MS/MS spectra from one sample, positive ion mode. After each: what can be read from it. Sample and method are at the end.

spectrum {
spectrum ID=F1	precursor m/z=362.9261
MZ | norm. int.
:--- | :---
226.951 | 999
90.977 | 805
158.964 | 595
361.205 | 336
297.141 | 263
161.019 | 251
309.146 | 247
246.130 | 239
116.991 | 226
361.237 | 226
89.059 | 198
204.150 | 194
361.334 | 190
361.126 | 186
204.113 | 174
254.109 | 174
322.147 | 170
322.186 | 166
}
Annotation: Reads as inorganic or metal-containing ion. This scan alone may not settle the call. Confidence 0.78. RT = 595 s

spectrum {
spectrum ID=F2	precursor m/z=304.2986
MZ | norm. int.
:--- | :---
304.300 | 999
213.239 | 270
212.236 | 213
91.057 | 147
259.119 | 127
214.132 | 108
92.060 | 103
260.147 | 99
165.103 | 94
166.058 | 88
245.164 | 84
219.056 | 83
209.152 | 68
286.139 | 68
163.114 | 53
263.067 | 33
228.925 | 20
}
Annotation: Tentative composition C21H38N+. RT = 595 s

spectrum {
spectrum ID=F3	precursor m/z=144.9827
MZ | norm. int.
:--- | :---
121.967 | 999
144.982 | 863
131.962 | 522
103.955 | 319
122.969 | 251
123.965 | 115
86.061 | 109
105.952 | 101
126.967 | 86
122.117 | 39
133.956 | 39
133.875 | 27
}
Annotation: Reads as inorganic or metal-containing ion. Confidence 0.80. RT = 589 s

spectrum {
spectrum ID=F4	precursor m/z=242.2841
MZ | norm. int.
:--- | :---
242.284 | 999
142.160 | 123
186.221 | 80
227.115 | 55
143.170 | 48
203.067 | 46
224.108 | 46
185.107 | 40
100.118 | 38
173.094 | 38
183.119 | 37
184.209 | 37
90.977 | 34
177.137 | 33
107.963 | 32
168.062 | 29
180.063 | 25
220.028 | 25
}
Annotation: The ion is C16H36N+. RT = 596 s

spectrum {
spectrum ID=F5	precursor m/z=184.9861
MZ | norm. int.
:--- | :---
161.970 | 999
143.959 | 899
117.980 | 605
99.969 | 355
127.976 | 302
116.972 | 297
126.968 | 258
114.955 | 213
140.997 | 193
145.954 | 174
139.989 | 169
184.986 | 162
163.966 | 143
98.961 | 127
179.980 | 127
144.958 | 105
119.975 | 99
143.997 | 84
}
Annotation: Reads as inorganic or metal-containing ion. Confidence 0.80. RT = 599 s

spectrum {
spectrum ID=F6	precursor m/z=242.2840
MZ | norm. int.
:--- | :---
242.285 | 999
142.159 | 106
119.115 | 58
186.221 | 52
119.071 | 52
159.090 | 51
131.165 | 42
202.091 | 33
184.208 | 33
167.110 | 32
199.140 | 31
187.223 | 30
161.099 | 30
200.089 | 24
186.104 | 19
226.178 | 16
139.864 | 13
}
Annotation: [M]+ of C16H36N; best candidate, uncertain: Tetrabutylammonium, CCCC[N+](CCCC)(CCCC)CCCC. RT = 594 s

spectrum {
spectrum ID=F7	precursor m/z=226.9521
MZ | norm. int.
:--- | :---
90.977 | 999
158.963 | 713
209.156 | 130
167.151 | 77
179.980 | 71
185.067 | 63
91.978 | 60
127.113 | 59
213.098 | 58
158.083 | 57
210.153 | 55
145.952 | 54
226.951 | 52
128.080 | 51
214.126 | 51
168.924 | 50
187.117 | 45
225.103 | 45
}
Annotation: Reads as salt cluster ion (C3HO4F3Na3+). This scan alone may not settle the call. Confidence 0.95. RT = 595 s

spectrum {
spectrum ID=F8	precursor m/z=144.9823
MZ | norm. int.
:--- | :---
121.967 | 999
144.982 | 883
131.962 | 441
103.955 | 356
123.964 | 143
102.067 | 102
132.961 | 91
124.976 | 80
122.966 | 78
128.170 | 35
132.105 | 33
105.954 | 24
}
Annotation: Reads as inorganic or metal-containing ion. Confidence 0.80. RT = 590 s

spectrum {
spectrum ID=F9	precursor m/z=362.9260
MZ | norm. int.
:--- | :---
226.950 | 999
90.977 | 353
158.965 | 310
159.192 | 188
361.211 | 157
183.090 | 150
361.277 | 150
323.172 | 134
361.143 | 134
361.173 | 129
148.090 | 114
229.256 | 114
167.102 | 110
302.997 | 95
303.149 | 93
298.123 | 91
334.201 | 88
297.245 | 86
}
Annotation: Reads as inorganic or metal-containing ion. This scan alone may not settle the call. Confidence 0.76. RT = 596 s

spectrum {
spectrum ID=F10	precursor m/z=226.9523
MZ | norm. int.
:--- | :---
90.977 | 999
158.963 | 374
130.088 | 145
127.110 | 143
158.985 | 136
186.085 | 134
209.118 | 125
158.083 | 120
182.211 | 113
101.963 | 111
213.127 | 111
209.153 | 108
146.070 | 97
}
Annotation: Reads as salt cluster ion (C3HO4F3Na3+). This scan alone may not settle the call. Confidence 0.95. RT = 593 s

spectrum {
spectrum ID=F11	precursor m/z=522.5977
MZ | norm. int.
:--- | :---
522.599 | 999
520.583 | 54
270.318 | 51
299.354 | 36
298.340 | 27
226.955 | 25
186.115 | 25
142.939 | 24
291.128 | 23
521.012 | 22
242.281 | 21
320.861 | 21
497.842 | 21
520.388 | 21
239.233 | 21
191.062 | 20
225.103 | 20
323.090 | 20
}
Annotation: The ion is C36H76N+. RT = 593 s

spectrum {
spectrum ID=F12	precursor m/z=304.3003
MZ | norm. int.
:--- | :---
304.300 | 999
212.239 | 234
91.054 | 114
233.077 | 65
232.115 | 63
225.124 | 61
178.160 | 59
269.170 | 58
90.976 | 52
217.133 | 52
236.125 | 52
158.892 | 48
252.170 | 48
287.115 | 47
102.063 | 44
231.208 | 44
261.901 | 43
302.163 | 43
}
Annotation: The ion is C21H38N+. RT = 596 s

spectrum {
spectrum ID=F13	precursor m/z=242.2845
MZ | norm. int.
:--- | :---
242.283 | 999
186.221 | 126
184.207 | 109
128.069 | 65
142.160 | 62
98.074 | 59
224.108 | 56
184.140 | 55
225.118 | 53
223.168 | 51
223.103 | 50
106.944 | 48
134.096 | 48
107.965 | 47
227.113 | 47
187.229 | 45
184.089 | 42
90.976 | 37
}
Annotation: The ion is C16H36N+. RT = 597 s

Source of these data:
Listed for the study as a whole: Homo sapiens, environmental samples
Acquired on: maXis
Preparation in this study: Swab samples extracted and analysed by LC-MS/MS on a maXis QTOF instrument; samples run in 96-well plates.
Sample metadata: material: house wall surface
Data set: Amazon skin and environmental samples
